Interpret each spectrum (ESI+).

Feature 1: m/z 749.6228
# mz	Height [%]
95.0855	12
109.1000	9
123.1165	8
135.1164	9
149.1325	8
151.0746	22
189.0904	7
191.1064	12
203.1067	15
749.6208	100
Tentative composition C53H81O2+. Class: Prenol lipids.
Peaks: 749.6208 C53H81O2+ (precursor); 203.1067 C13H15O2+; 191.1064 C12H15O2+; 189.0904 C12H13O2+; 151.0746 C9H11O2+; 149.1325 C11H17+; 135.1164 C10H15+; 123.1165 C9H15+; 95.0855 C7H11+
Chance of each structure for C53H80O2 [M+H]+: 0.23 Plastoquinone, CC(C)=CCCC(C)=CCCC(C)=CCCC(C)=CCCC(C)=CCCC(C)=CCCC(C)=CCCC(C)=CCCC(C)=CCC1=CC(=O)C(C)=C(C)C1=O; 0.04 CC(C)=CCCC(C)=CCCC(C)=CCCC(C)=CCCC(C)=CCCC=C(C)CCC(C)=CCCC(C)=CCCC(C)=CCC1=CC(=O)C(C)=C(C)C1=O; 0.73 none of these

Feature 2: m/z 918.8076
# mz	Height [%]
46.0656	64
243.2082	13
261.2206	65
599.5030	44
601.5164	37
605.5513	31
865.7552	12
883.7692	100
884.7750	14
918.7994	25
Tentative composition C57H108NO7+. Class: Glycerolipids.
Peaks: 605.5513 C39H73O4+; 601.5164 C39H69O4+; 261.2206 C18H29O+

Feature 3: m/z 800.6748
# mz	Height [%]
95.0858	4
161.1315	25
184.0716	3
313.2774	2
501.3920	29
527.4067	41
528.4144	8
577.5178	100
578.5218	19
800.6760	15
Tentative composition C50H90NO6+.
Peaks: 800.6760 C50H90NO6+ (precursor); 577.5178 C37H69O4+; 501.3920 C32H53O4+; 161.1315 C12H17+

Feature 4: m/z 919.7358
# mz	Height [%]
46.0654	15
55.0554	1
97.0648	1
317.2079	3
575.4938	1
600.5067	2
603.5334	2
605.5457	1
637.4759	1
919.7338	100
Tentative composition C57H100NaO7+.

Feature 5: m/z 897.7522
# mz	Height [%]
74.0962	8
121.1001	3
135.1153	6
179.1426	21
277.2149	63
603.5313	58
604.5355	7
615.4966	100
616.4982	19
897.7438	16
Tentative composition C57H101O7+.
Peaks: 897.7438 C57H101O7+ (precursor); 615.4966 C39H67O5+; 277.2149 C18H29O2+; 179.1426 C12H19O+

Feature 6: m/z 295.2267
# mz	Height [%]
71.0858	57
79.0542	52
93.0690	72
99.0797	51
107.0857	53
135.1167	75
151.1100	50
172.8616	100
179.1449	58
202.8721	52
Tentative composition C18H31O3+.
Peaks: 135.1167 C10H15+; 107.0857 C8H11+; 99.0797 C6H11O+; 93.0690 C7H9+; 79.0542 C6H7+; 71.0858 C5H11+

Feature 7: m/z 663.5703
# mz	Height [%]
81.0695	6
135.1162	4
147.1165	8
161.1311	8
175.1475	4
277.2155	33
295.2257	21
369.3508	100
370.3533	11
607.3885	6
C45H75O3+; most likely C45H74O3 as [M+H]+. No structure assigned. Class: Steroids and steroid derivatives.
Peaks: 369.3508 C27H45+; 295.2257 C18H31O3+; 277.2155 C18H29O2+; 147.1165 C11H15+; 135.1162 C10H15+; 81.0695 C6H9+
Chance of each structure for C45H74O3 [M+H]+: 0.14 CCCCCc1oc(CCCCCCC(=O)OC2CCC3(C)C(=CCC4C3CCC3(C)C(C(C)CCCC(C)C)CCC43)C2)c(C)c1C; 0.86 none of these

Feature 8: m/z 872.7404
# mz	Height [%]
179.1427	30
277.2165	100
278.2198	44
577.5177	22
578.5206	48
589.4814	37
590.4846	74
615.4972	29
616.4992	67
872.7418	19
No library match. No confident formula.

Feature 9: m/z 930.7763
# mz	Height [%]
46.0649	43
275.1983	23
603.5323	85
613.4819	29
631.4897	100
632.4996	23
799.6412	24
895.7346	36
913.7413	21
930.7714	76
The ion is C57H104NO8+. Class: Glycerolipids.
Peaks: 930.7714 C57H104NO8+ (precursor); 895.7346 C57H99O7+; 799.6412 C50H87O7+; 632.4996 C39H68O6+•; 613.4819 C39H65O5+; 603.5323 C39H71O4+

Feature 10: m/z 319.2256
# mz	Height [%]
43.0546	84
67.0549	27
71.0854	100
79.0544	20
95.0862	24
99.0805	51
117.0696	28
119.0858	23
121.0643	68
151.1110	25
Tentative composition C20H31O3+.
Peaks: 151.1110 C10H15O+; 121.0643 C8H9O+; 119.0858 C9H11+; 117.0696 C9H9+; 99.0805 C6H11O+; 95.0862 C7H11+; 79.0544 C6H7+; 71.0854 C5H11+; 67.0549 C5H7+; 43.0546 C3H7+

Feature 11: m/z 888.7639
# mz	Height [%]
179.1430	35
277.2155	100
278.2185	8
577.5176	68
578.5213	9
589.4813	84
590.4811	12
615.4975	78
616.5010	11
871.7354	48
C55H102NO7+; most likely C55H98O7 as [M+NH4]+. No structure assigned. Class: Glycerolipids.
Peaks: 871.7354 C55H99O7+; 615.4975 C39H67O5+; 589.4813 C37H65O5+; 577.5176 C37H69O4+; 277.2155 C18H29O2+; 179.1430 C12H19O+

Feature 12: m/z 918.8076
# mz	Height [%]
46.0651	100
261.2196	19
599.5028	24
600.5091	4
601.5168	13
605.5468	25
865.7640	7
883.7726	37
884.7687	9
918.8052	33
Tentative composition C57H108NO7+. Class: Glycerolipids.
Peaks: 918.8052 C57H108NO7+ (precursor); 884.7687 C56H102NO6+; 883.7726 C57H103O6+; 865.7640 C57H101O5+; 601.5168 C39H69O4+

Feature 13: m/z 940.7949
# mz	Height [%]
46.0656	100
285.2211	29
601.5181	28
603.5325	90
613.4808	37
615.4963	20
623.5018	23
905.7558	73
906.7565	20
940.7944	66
Tentative composition C59H106NO7+.
Peaks: 940.7944 C59H106NO7+ (precursor); 905.7558 C59H101O6+; 623.5018 C41H67O4+; 615.4963 C39H67O5+; 613.4808 C39H65O5+; 603.5325 C39H71O4+; 601.5181 C39H69O4+; 285.2211 C20H29O+

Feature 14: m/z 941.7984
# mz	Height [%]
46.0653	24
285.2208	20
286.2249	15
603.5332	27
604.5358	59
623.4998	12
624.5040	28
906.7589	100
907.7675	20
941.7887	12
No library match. No confident formula. Neutral losses: H2O + NH3 to 906.7589. Low-mass fragments fit 46.0653 C2H8N+.

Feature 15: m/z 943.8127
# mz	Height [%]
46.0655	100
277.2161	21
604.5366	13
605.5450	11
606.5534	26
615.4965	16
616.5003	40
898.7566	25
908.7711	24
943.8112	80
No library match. No confident formula. Neutral losses: C2H7N to 898.7566. Low-mass fragments fit 46.0655 C2H8N+.

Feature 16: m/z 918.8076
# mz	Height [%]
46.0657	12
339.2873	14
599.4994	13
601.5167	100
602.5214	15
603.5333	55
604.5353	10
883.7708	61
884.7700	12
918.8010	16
Tentative composition C57H108NO7+. Class: Glycerolipids.
Peaks: 918.8010 C57H108NO7+ (precursor); 884.7700 C56H102NO6+; 883.7708 C57H103O6+; 603.5333 C39H71O4+; 601.5167 C39H69O4+

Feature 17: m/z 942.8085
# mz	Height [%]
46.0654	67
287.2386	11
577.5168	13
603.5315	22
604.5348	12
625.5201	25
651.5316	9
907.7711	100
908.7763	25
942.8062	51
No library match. No confident formula. Neutral losses: H2O + NH3 to 907.7711. Low-mass fragments fit 46.0654 C2H8N+.

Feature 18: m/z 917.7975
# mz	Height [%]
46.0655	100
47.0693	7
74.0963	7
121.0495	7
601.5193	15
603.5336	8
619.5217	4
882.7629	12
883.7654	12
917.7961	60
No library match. No confident formula. Low-mass fragments fit 121.0495 C4H9O4+, 74.0963 C4H12N+, 46.0655 C2H8N+.

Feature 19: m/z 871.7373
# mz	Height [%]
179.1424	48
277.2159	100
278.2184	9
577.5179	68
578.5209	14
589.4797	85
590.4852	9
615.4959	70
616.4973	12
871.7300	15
Tentative composition C55H99O7+.
Peaks: 871.7300 C55H99O7+ (precursor); 615.4959 C39H67O5+; 589.4797 C37H65O5+; 577.5179 C37H69O4+; 277.2159 C18H29O2+; 179.1424 C12H19O+

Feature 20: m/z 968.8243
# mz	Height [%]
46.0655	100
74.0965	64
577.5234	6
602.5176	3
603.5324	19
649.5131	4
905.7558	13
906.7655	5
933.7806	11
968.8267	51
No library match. No confident formula. Low-mass fragments fit 74.0965 C4H12N+, 46.0655 C2H8N+.

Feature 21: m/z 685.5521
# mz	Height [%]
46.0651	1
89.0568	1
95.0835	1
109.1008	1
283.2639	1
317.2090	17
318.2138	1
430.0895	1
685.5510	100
Probably CE 18:3;O, C45H74O3, as [M+Na]+.
Peaks: 685.5510 C45H74NaO3+ (precursor); 317.2090 C18H30NaO3+; 109.1008 C8H13+

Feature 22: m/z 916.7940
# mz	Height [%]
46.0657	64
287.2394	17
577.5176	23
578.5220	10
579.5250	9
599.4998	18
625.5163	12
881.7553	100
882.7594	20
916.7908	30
Tentative composition C57H106NO7+.
Peaks: 916.7908 C57H106NO7+ (precursor); 881.7553 C57H101O6+; 577.5176 C37H69O4+

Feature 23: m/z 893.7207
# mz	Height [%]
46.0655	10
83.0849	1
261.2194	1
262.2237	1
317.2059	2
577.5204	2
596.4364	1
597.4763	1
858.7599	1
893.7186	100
Tentative composition C55H98NaO7+.

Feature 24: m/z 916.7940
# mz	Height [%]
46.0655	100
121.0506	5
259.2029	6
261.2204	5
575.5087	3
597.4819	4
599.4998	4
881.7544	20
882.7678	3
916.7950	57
Tentative composition C57H106NO7+.
Peaks: 916.7950 C57H106NO7+ (precursor); 261.2204 C18H29O+

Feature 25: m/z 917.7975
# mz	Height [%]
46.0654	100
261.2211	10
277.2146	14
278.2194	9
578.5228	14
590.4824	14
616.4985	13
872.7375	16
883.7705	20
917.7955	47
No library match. No confident formula. Neutral losses: C2H7N to 872.7375. Low-mass fragments fit 46.0654 C2H8N+.

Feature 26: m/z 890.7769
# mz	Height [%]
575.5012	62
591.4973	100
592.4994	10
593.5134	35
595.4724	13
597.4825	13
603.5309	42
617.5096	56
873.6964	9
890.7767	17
Tentative composition C55H104NO7+.
Peaks: 890.7767 C55H104NO7+ (precursor); 593.5134 C37H69O5+; 591.4973 C37H67O5+; 575.5012 C37H67O4+

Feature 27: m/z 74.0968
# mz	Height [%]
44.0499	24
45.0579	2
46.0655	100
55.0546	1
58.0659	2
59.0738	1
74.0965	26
The ion is C4H12N+. Class: Organonitrogen compounds.
Peaks: 74.0965 C4H12N+ (precursor); 46.0655 C2H8N+; 44.0499 C2H6N+

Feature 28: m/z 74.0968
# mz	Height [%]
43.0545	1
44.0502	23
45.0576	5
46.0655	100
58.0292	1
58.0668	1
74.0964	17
The ion is C4H12N+. Class: Organonitrogen compounds.
Peaks: 74.0964 C4H12N+ (precursor); 46.0655 C2H8N+; 44.0502 C2H6N+

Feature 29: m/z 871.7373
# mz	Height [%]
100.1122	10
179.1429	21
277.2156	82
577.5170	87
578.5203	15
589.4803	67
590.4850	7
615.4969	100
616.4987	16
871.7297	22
Tentative composition C55H99O7+.
Peaks: 871.7297 C55H99O7+ (precursor); 615.4969 C39H67O5+; 589.4803 C37H65O5+; 577.5170 C37H69O4+; 277.2156 C18H29O2+; 179.1429 C12H19O+

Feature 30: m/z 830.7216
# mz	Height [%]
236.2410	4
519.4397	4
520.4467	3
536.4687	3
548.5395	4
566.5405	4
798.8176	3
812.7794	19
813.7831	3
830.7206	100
Tentative composition C52H96NO6+.

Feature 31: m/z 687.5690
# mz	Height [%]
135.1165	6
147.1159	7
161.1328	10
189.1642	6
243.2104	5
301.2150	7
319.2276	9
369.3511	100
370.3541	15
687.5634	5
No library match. No confident formula. Low-mass fragments fit 161.1328 C12H17+, 135.1165 C10H15+.

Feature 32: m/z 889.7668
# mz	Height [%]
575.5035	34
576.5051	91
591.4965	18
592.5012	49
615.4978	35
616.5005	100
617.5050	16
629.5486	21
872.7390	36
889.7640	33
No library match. No confident formula. Neutral losses: NH3 to 872.7390.

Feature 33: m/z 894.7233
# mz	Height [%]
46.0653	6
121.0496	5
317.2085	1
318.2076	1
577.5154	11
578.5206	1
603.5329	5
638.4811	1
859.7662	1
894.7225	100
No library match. No confident formula. Low-mass fragments fit 121.0496 C4H9O4+, 46.0653 C2H8N+.

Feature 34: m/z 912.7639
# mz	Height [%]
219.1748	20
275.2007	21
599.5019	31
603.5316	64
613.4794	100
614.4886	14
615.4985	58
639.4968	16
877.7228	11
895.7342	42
The ion is C57H102NO7+. Class: Glycerolipids.
Peaks: 895.7342 C57H99O7+; 639.4968 C41H67O5+; 615.4985 C39H67O5+; 614.4886 C39H66O5+•; 599.5019 C39H67O4+; 275.2007 C18H27O2+; 219.1748 C15H23O+

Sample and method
Organism or sample type: Homo sapiens
MS platform: 6545 Q-TOF LC/MS
Dose: 20 uL injection
Project: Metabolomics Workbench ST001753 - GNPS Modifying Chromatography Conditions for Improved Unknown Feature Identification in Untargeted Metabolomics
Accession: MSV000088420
